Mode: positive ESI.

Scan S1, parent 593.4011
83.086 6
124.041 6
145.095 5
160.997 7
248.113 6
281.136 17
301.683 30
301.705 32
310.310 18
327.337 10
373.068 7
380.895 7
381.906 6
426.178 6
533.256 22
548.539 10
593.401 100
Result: Ion formula probably C32H58NaO8+. Another ion of the same compound would help confirm this. Observed at 12.1 min.

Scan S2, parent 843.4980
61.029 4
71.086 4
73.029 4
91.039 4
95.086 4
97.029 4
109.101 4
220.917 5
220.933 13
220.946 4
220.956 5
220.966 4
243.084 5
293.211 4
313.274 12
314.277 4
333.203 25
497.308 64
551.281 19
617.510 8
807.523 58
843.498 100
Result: Neutral losses: HCl to 807.523. By mass alone: 109.101 C8H13+, 97.029 C5H5O2+, 95.086 C7H11+, 91.039 C3H7O3+. Observed at 12.1 min.

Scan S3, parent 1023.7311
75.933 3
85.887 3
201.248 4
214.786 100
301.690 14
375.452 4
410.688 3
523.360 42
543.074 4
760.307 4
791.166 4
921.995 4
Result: The ion is C56H104NaO14+. Another ion of the same compound would help confirm this. Much of the strong signal is not assigned to this ion. Observed at 12.1 min.

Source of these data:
Source given for the study: Synechococcus and Environmental
MS platform: Q-Exactive HF
Preparation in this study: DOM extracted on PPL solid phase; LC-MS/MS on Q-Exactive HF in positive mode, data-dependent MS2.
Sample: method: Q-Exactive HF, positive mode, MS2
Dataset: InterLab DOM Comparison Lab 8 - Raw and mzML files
